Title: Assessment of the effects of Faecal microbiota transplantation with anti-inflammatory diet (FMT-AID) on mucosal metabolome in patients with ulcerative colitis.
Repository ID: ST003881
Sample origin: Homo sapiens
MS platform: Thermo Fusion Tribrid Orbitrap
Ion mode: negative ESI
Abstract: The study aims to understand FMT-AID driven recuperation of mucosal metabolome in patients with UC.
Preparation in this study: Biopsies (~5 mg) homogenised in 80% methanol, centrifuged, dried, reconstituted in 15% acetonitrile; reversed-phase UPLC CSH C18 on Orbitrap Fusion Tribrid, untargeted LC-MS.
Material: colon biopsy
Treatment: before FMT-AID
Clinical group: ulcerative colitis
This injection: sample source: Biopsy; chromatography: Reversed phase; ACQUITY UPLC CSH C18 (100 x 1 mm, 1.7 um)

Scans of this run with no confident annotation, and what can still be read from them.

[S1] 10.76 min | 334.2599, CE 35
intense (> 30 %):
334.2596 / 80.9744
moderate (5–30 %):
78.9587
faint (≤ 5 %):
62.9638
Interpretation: Likely formula C18H39O3P ([M-H]-, ion C18H38O3P-). What was isolated is the M+1 isotope of that ion.

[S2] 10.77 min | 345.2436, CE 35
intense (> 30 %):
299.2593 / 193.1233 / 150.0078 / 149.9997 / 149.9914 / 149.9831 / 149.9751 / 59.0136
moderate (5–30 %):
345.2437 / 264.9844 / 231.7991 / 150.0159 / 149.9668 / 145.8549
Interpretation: Ion formula probably C22H33O3-. This scan alone may not settle the call. Some main peaks are unassigned, so the spectrum may be mixed.

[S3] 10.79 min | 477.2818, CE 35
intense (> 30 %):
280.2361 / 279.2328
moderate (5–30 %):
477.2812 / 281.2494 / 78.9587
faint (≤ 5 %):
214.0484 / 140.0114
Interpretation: The ion is C23H43NO7P-. What was isolated is the M+1 isotope of that ion.
